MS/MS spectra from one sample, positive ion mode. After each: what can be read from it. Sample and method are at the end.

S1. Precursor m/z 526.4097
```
56.0502   120 "C3H6N+"
58.0657   132 "C3H8N+"
67.0548   75 "C5H7+"
69.0704   70 "C5H9+"
81.0703   732 "C6H9+"
95.0859   78 "C7H11+"
115.0391   294 "C5H7O3+"
123.1168   999 "C9H15+"
138.1277   290 "C9H16N+"
218.8625   89
```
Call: Ion formula probably C30H56NO6+. Observed at 400 s.

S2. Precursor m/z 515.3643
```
57.0705   153 "C4H9+"
291.1141   412 "C16H20O3P+"
347.1768   563 "C20H28O3P+"
403.2392   999 "C24H36O3P+"
459.3022   182 "C28H44O3P+"
```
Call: [M+H]+ of C32H51O3P; a weak lead is Irgafos 38, CCOP(Oc1c(C)cc(C(C)(C)C)cc1C(C)(C)C)Oc1c(C)cc(C(C)(C)C)cc1C(C)(C)C or something close to it. Observed at 400 s.
Possible structures for C32H51O3P [M+H]+ (probability): Irgafos 38, CCOP(Oc1c(C)cc(C(C)(C)C)cc1C(C)(C)C)Oc1c(C)cc(C(C)(C)C)cc1C(C)(C)C (21%) | CCCCOP(Oc1ccc(C(C)(C)C)cc1C(C)(C)C)Oc1ccc(C(C)(C)C)cc1C(C)(C)C (in silico) (7%) | tert-butyl bis(2,4-ditert-butylphenyl) phosphite, CC(C)(C)OP(Oc1ccc(C(C)(C)C)cc1C(C)(C)C)Oc1ccc(C(C)(C)C)cc1C(C)(C)C (7%) | not listed (65%)

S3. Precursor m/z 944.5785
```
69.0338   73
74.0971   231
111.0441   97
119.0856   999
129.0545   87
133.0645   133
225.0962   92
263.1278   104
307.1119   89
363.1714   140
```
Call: By mass alone: 133.0645 C9H9O+, 129.0545 C6H9O3+, 119.0856 C9H11+, 111.0441 C6H7O2+, 69.0338 C4H5O+. Observed at 400 s.

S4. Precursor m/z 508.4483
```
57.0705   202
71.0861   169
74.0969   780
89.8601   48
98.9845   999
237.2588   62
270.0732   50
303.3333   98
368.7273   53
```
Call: Tentative formulas, best first: C28H63NO4P+ (score 0.77, explains 58%). Under C28H63NO4P+: fragment formulas: 237.2588 C17H33+, 98.9845 H4O4P+, 74.0969 C4H12N+, 71.0861 C5H11+, 57.0705 C4H9+. Observed at 401 s.

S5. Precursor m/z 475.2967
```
56.0321   44
57.0705   334 "C4H9+"
72.0153   41
251.0463   999 "C12H12O4P+"
307.1089   751 "C16H20O4P+"
363.1715   739 "C20H28O4P+"
```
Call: Tentatively bis(2,4-ditert-butylphenyl) hydrogen phosphate, CC(C)(C)c1ccc(OP(=O)(O)Oc2ccc(C(C)(C)C)cc2C(C)(C)C)c(C(C)(C)C)c1 (C28H43O4P, [M+H]+). Observed at 401 s.
Possible structures for C28H43O4P [M+H]+ (probability): bis(2,4-ditert-butylphenyl) hydrogen phosphate, CC(C)(C)c1ccc(OP(=O)(O)Oc2ccc(C(C)(C)C)cc2C(C)(C)C)c(C(C)(C)C)c1 (56%) | not listed (44%)

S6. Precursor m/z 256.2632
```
55.0547   21 "C4H7+"
57.0705   107 "C4H9+"
69.0705   29 "C5H9+"
71.0859   43 "C5H11+"
74.0605   38 "C3H8NO+"
85.1016   22 "C6H13+"
88.0761   174 "C4H10NO+"
102.0915   96 "C5H12NO+"
116.1071   36 "C6H14NO+"
256.2631   999 "C16H34NO+ precursor"
```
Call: Likely Palmitamide, CCCCCCCCCCCCCCCC(N)=O or a close isomer (C16H33NO, [M+H]+). Observed at 402 s.
Possible structures for C16H33NO [M+H]+ (probability): Palmitamide, CCCCCCCCCCCCCCCC(N)=O (70%) | not listed (30%)

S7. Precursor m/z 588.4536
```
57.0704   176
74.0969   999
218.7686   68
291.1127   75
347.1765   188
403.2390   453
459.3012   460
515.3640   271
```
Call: By mass alone: 74.0969 C4H12N+, 57.0704 C4H9+. Observed at 403 s.

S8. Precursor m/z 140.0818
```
57.0453   58 "C2H5N2+"
58.0294   252 "C2H4NO+"
59.0608   42 "C2H7N2+"
71.0608   70 "C3H7N2+"
95.0610   59 "C5H7N2+"
98.0716   999 "C4H8N3+"
99.0555   93 "C4H7N2O+"
116.9722   108
122.0713   647 "C6H8N3+"
140.0814   311 "C6H10N3O+ precursor"
```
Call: Likely formula C6H9N3O ([M+H]+, ion C6H10N3O+). Observed at 404 s.

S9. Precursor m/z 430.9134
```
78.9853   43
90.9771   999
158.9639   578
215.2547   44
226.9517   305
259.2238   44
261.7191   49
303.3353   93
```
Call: Likely salt cluster ion: C6H6O12Na7+. Observed at 406 s.

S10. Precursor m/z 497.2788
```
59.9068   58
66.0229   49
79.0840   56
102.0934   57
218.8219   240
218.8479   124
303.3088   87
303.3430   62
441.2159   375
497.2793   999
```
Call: Ion formula probably C24H41N4O5S+. This scan alone may not settle the call. Observed at 406 s.

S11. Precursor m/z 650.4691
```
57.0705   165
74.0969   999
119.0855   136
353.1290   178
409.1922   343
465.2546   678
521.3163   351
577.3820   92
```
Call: By mass alone: 119.0855 C9H11+, 74.0969 C4H12N+. Observed at 407 s.

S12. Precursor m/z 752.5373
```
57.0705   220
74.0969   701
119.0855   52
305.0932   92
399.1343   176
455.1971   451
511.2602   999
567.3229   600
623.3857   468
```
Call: By mass alone: 119.0855 C9H11+, 74.0969 C4H12N+. Observed at 407 s.

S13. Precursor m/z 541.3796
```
57.0705   101 "C4H9+"
74.0969   89
317.1292   267
373.1921   453 "C22H30O3P+"
429.2545   999 "C26H38O3P+"
485.3163   203
```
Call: Ion formula probably C34H54O3P+. Class: Benzene and substituted derivatives. Observed at 408 s.

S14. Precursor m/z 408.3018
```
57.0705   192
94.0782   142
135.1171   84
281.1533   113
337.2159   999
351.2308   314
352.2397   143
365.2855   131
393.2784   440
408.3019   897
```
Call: Losses from the precursor: C4H8 to 352.2397. By mass alone: 135.1171 C10H15+. Tentative formulas, best first: C26H38N3O+ (score 0.10, explains 75%). Observed at 413 s.

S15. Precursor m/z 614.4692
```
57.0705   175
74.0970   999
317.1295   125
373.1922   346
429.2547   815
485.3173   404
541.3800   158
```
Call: By mass alone: 74.0970 C4H12N+. Tentative formulas, best first: C38H65NO3P+ (score 0.22, explains 80%). Observed at 415 s.

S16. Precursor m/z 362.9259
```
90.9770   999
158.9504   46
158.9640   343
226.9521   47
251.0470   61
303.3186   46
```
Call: Likely salt cluster ion: C5H5O10Na6+. Observed at 415 s.

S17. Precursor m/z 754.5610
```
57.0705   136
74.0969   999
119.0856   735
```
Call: Tentative formulas, best first: C46H76NO7+ (score 0.78, explains 85%). The first would be C46H75NO7 as [M+H]+. Under C46H76NO7+: main product ions: 119.0856 C9H11+, 74.0969 C4H12N+, 57.0705 C4H9+. Observed at 417 s.

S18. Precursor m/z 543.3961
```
57.0705   171 "C4H9+"
225.1017   54
319.1452   457 "C18H24O3P+"
375.2074   583
431.2706   999 "C26H40O3P+"
487.3327   199 "C30H48O3P+"
```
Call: Ion formula probably C34H56O3P+. Observed at 420 s.

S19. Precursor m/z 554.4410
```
56.0501   134 "C3H6N+"
57.0706   93 "C4H9+"
58.0658   120 "C3H8N+"
67.0547   83 "C5H7+"
74.0968   71 "C4H12N+"
79.0545   70 "C6H7+"
81.0703   689 "C6H9+"
115.0391   237 "C5H7O3+"
123.1168   999 "C9H15+"
138.1274   314 "C9H16N+"
```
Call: Ion formula probably C32H60NO6+. Observed at 422 s.

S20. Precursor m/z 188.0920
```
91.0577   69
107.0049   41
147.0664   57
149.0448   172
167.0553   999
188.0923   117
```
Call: Reads as siloxane background ion. Observed at 422 s.

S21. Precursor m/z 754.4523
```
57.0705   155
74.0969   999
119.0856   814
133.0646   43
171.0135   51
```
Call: Tentative formulas, best first: C43H64NO10+ (score 0.63, explains 69%). The first would be C43H63NO10 as [M+H]+. Under C43H64NO10+: assigned ions: 171.0135 C3H7O8+, 133.0646 C9H9O+, 119.0856 C9H11+, 74.0969 C4H12N+, 57.0705 C4H9+. Observed at 425 s.

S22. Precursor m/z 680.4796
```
57.0705   167 "C4H9+"
74.0969   999
289.0981   42
383.1396   108
439.2027   198 "C26H32O4P+"
495.2652   371 "C30H40O4P+"
551.3289   174 "C34H48O4P+"
607.3914   93 "C38H56O4P+"
```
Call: Ion formula probably C42H67NO4P+. Observed at 426 s.

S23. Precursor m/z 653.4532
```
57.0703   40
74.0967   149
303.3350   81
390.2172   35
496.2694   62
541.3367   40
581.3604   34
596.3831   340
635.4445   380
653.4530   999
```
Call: Losses from the precursor: H2O to 635.4445. By mass alone: 74.0967 C4H12N+, 57.0703 C4H9+. Observed at 428 s.

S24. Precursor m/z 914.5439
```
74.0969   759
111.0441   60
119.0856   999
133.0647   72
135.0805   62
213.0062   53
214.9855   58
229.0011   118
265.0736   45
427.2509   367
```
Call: By mass alone: 135.0805 C9H11O+, 119.0856 C9H11+, 111.0441 C6H7O2+, 74.0969 C4H12N+. Observed at 432 s.

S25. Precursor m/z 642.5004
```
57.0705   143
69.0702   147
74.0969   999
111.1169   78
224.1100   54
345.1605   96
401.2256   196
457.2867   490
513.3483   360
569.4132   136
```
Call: By mass alone: 111.1169 C8H15+, 74.0969 C4H12N+, 69.0702 C5H9+. Tentative formulas, best first: C40H69NO3P+ (score 0.17, explains 59%). Observed at 436 s.

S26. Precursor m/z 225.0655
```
179.0602   126 "C12H7N2+"
197.0704   17 "C12H9N2O+"
207.0549   364 "C13H7N2O+"
225.0655   999 "C13H9N2O2+ precursor"
```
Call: [M+H]+ of C13H8N2O2, probably phenazine-1-carboxylic acid, O=C(O)c1cccc2nc3ccccc3nc12. Observed at 437 s.
Possible structures for C13H8N2O2 [M+H]+ (probability): phenazine-1-carboxylic acid, O=C(O)c1cccc2nc3ccccc3nc12 (90%) | not listed (10%)

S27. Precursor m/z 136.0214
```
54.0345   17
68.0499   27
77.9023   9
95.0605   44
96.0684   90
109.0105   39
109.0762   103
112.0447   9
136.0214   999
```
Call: Ion formula probably C7H6NS+. Observed at 441 s.

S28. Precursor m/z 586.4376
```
57.0705   128 "C4H9+"
250.0625   81 "C12H13NO3P+"
306.1248   282 "C16H21NO3P+"
362.1873   409
418.2496   565
474.3124   999 "C28H45NO3P+"
530.3749   218 "C32H53NO3P+"
```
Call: Likely formula C36H60NO3P ([M+H]+, ion C36H61NO3P+). Observed at 441 s.
Possible structures for C36H60NO3P [M+H]+ (probability): CCCCN(CCCC)P(=O)(Oc1ccc(C(C)(C)C)cc1C(C)(C)C)Oc1ccc(C(C)(C)C)cc1C(C)(C)C (in silico) (11%) | CC(C)(C)c1cc(C(C)(C)C)c(OP(N)(=O)Oc2c(C(C)(C)C)cc(C(C)(C)C)cc2C(C)(C)C)c(C(C)(C)C)c1 (in silico) (3%) | not listed (86%)

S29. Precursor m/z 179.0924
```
56.0137   191 "C2H2NO+"
68.0499   77 "C4H6N+"
95.0607   288 "C5H7N2+"
97.0399   117 "C4H5N2O+"
110.0712   43 "C5H8N3+"
120.0555   57 "C6H6N3+"
137.0819   999 "C6H9N4+"
179.0921   126 "C8H11N4O+ precursor"
```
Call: Likely formula C8H10N4O ([M+H]+, ion C8H11N4O+). Observed at 442 s.

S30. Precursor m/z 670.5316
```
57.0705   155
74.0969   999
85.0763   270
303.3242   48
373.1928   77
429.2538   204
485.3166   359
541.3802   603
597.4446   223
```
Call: By mass alone: 85.0763 C4H9N2+, 74.0969 C4H12N+. Observed at 443 s.

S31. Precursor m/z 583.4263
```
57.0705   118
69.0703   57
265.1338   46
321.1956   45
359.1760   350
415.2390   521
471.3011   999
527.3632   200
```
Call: Likely formula C37H59O3P ([M+H]+, ion C37H60O3P+). Observed at 445 s.

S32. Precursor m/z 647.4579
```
57.0704   212 "C4H9+ from *C(C)(C)C"
147.1158   74
291.1126   105
347.1750   100
367.1422   97
423.2083   349 "C26H32O3P+"
479.2705   460 "C30H40O3P+"
535.3330   999 "C34H48O3P+"
591.3931   248
647.4575   274 "C42H64O3P+ precursor"
```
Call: [M+H]+ of C42H63O3P, probably Irgafos 168, CC(C)(C)c1ccc(OP(Oc2ccc(C(C)(C)C)cc2C(C)(C)C)Oc2ccc(C(C)(C)C)cc2C(C)(C)C)c(C(C)(C)C)c1. Observed at 446 s.
Possible structures for C42H63O3P [M+H]+ (probability): Irgafos 168, CC(C)(C)c1ccc(OP(Oc2ccc(C(C)(C)C)cc2C(C)(C)C)Oc2ccc(C(C)(C)C)cc2C(C)(C)C)c(C(C)(C)C)c1 (77%) | not listed (23%)

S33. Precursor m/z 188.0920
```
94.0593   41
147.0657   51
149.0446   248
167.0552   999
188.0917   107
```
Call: Reads as siloxane background ion. Observed at 453 s.

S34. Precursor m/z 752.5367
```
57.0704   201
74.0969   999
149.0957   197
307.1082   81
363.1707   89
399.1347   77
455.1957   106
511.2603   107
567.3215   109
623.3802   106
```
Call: By mass alone: 74.0969 C4H12N+, 57.0704 C4H9+. Observed at 454 s.

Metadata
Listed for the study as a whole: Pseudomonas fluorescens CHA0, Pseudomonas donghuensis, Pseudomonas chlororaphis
Mass spectrometer: Q Exactive HF
Preparation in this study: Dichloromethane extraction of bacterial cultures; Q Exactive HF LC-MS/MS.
This injection: extract: dichloromethane
Study: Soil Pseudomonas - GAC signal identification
